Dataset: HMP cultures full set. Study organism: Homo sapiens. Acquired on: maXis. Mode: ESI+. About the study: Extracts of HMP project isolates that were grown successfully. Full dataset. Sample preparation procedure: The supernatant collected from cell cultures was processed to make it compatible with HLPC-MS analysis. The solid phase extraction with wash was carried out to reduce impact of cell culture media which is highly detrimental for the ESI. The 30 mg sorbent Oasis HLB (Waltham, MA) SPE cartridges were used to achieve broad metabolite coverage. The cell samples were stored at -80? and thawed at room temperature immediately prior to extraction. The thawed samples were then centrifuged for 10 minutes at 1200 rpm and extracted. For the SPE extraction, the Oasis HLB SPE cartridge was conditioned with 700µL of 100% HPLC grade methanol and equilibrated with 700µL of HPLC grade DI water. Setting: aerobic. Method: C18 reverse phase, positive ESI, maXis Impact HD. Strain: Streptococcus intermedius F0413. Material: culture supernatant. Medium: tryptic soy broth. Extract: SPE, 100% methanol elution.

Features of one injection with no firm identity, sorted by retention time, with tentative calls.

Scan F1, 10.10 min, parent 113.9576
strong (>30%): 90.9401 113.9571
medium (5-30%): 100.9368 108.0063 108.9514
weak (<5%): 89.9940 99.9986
Likely inorganic or metal-containing ion. A better scan would help confirm this. (p = 0.76)

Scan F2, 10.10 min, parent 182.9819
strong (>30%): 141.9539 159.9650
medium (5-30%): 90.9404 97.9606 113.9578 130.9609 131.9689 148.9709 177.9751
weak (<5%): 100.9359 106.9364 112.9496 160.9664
Likely inorganic or metal-containing ion. (p = 0.80)

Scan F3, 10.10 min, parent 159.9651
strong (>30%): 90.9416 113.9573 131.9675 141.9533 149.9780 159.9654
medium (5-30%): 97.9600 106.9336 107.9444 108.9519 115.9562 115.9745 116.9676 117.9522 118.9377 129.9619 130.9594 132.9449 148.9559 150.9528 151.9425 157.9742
Likely inorganic or metal-containing ion. (p = 0.80)
